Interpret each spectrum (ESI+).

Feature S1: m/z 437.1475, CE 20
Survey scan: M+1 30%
(180.0822,6.8) "C13H10N+"|(190.0669,4.6) "C14H8N+"|(192.0811,8.9) "C14H10N+"|(207.0917,100.0)|(208.0949,11.0)|(235.0979,54.5)|(236.1002,9.1)|(375.1360,4.8)|(377.1286,5.6) "C20H18ClN6+"|(385.1779,7.4) "C22H21N6O+"|(393.1488,5.8)|(401.2170,5.3)|(403.1483,4.6)|(421.1555,13.2)|(422.1538,5.0)|(437.1487,18.6) "C22H22ClN6O2+ (precursor)"
-> [M+H]+ of C22H21ClN6O2, probably Losartan carboxylic acid, CCCCc1nc(Cl)c(C(=O)O)n1Cc1ccc(-c2ccccc2-c2nn[nH]n2)cc1. Confidence 0.81. Retention 238 s.
Candidates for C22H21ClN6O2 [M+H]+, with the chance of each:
  Losartan carboxylic acid, CCCCc1nc(Cl)c(C(=O)O)n1Cc1ccc(-c2ccccc2-c2nn[nH]n2)cc1: 0.81
  not listed: 0.19

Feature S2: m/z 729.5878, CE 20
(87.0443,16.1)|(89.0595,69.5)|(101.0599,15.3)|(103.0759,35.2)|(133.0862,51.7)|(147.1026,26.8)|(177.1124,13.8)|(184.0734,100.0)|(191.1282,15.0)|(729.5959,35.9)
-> Fragments with one fitting formula: 89.0595 C4H9O2+, 87.0443 C4H7O2+. The spectrum may be mixed. Retention 263 s.

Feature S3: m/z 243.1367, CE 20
(81.0697,19.1) "C6H9+"|(84.0439,44.0) "C4H6NO+"|(95.0856,39.4) "C7H11+"|(123.0808,53.2) "C8H11O+"|(130.0507,100.0) "C5H8NO3+"|(147.0779,20.8) "C5H11N2O3+"|(151.0754,23.8) "C9H11O2+"
-> Composition C11H19N2O4+; not identified further. Class: Carboxylic acids and derivatives. This scan alone may not settle the call. Confidence 0.94. Retention 247 s.

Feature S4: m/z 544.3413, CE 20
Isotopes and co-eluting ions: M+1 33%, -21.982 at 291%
(86.0966,2.8) "C5H12N+"|(104.1073,52.7) "C5H14NO+"|(105.1120,3.6)|(184.0738,64.4) "C5H15NO4P+"|(185.0777,3.0)|(258.1113,1.8)|(526.3320,3.9) "C28H49NO6P+"|(527.3336,1.6)|(528.3411,1.7)|(542.3229,5.3)|(544.3409,100.0) "C28H51NO7P+ (precursor)"
-> Probably LPC 20:4, C28H50NO7P, as [M+H]+. Confidence 0.87. Retention 275 s.

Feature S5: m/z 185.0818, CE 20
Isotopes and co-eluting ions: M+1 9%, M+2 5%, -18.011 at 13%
(79.0545,85.7) "C6H7+"|(85.0281,57.8) "C4H5O2+"|(93.0701,46.3) "C7H9+"|(107.0489,68.0) "C7H7O+"|(121.0654,100.0) "C8H9O+"|(139.0761,53.1) "C8H11O2+"
-> Likely formula C9H12O4 ([M+H]+, ion C9H13O4+). Confidence 0.85. Retention 278 s.

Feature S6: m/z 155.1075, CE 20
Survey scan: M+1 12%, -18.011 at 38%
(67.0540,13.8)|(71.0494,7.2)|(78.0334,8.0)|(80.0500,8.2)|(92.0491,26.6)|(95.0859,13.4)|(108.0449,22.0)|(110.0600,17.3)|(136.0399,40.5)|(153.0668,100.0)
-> Best ion formula, uncertain: C9H15O2+. Possibly formed in the source. Much of the strong signal is not assigned to this ion. Retention 307 s.

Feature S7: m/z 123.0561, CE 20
(78.0344,21.7) "C5H4N+"|(80.0495,89.4) "C5H6N+"|(123.0558,100.0) "C6H7N2O+ (precursor)"
-> [M+H]+ of C6H6N2O, probably Nicotinamide, NC(=O)c1cccnc1. Confidence 0.87. Retention 275 s.
Candidates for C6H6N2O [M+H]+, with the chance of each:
  Nicotinamide, NC(=O)c1cccnc1: 0.87
  Isonicotinamide, NC(=O)c1ccncc1: 0.04
  not listed: 0.09

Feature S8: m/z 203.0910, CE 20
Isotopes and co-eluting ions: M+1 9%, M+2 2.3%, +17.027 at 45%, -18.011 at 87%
(85.0281,92.4) "C4H5O2+"|(121.0649,100.0) "C8H9O+"|(125.0974,66.9) "C8H13O+"|(149.0606,72.9) "C9H9O2+"
-> Likely formula C9H14O5 ([M+H]+, ion C9H15O5+). This ion alone may not settle the call. Confidence 0.85. Retention 281 s.

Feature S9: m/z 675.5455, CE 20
(87.0812,5.6) "C5H11O+"|(89.0598,20.8)|(103.0760,7.0) "C5H11O2+"|(133.0861,12.8)|(147.1016,5.8) "C7H15O3+"|(177.1129,5.4)|(184.0739,100.0) "C5H15NO4P+"|(185.0780,6.2)|(191.1274,6.1)|(673.5309,7.2)|(675.5441,46.8) "C37H76N2O6P+ (precursor)"
-> Probably SM 32:1;O2, C37H75N2O6P, as [M+H]+. Confidence 0.79. The spectrum may be mixed. Retention 258 s.

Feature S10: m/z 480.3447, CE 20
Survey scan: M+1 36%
(86.0965,9.0) "C5H12N+"|(104.1074,62.1) "C5H14NO+"|(184.0744,45.3)|(480.3457,100.0) "C24H51NO6P+ (precursor)"
-> Composition C24H51NO6P+; not identified further. This scan alone may not settle the call. Confidence 0.98. Retention 266 s.

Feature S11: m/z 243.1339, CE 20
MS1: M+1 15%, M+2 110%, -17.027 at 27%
(69.0702,19.0) "C5H9+"|(81.0697,9.8) "C6H9+"|(83.0610,9.0) "C4H7N2+"|(84.0444,34.5) "C4H6NO+"|(95.0865,11.0) "C7H11+"|(114.0928,10.3) "C6H12NO+"|(123.0809,24.0) "C8H11O+"|(129.0664,16.3) "C5H9N2O2+"|(130.0510,100.0) "C5H8NO3+"|(147.0767,18.0) "C5H11N2O3+"
-> Likely formula C11H18N2O4 ([M+H]+, ion C11H19N2O4+). Class: Carboxylic acids and derivatives. Confidence 0.72. Retention 249 s.

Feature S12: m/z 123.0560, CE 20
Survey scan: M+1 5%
(80.0495,57.4) "C5H6N+"|(96.0450,11.9) "C5H6NO+"|(123.0558,100.0) "C6H7N2O+ (precursor)"
-> [M+H]+ of C6H6N2O, probably Nicotinamide, NC(=O)c1cccnc1. Confidence 0.78. Retention 276 s.
Candidates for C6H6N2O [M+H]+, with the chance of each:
  Nicotinamide, NC(=O)c1cccnc1: 0.78
  Isonicotinamide, NC(=O)c1ccncc1: 0.08
  not listed: 0.14

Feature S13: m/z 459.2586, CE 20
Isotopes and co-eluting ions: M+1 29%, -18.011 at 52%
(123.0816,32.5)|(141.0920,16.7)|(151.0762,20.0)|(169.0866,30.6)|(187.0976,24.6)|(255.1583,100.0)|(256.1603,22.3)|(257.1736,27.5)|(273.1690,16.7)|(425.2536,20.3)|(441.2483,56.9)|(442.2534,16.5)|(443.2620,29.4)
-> Precursor loses H2O to 441.2483. Formula candidates: C23H39O9+, score 0.79. If C23H39O9+: fragments: 441.2483 C23H37O8+, 273.1690 C14H25O5+, 257.1736 C14H25O4+, 255.1583 C14H23O4+, 187.0976 C9H15O4+, 169.0866 C9H13O3+, 151.0762 C9H11O2+, 141.0920 C8H13O2+, 123.0816 C8H11O+. Retention 242 s.

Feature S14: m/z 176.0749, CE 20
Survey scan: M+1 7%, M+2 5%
(72.0807,74.5) "C4H10N+"|(87.0258,100.0) "C4H7S+"|(159.0481,36.5) "C7H11O2S+"|(176.0744,21.1) "C7H14NO2S+ (precursor)"
-> Likely formula C7H13NO2S ([M+H]+, ion C7H14NO2S+). Confidence 0.77. Retention 307 s.

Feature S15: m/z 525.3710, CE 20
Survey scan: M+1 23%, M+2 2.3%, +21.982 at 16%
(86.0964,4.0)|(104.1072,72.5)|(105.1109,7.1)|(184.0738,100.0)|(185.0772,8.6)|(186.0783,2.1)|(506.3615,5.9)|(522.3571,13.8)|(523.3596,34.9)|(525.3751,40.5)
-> Composition C26H55NO7P+; not identified further. Class: Glycerophospholipids. The selected precursor is its M+1 isotope peak. Confidence 0.97. Retention 270 s.

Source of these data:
Organism: Homo sapiens
Acquired on: Bruker Impact II QqTOF
Material: serum
Method: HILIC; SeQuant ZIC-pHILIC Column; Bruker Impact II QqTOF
Clinical group: compensated NAFLD-related cirrhosis
Sample: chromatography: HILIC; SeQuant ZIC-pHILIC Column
Data set: Cirrhosis-related metabolomics study
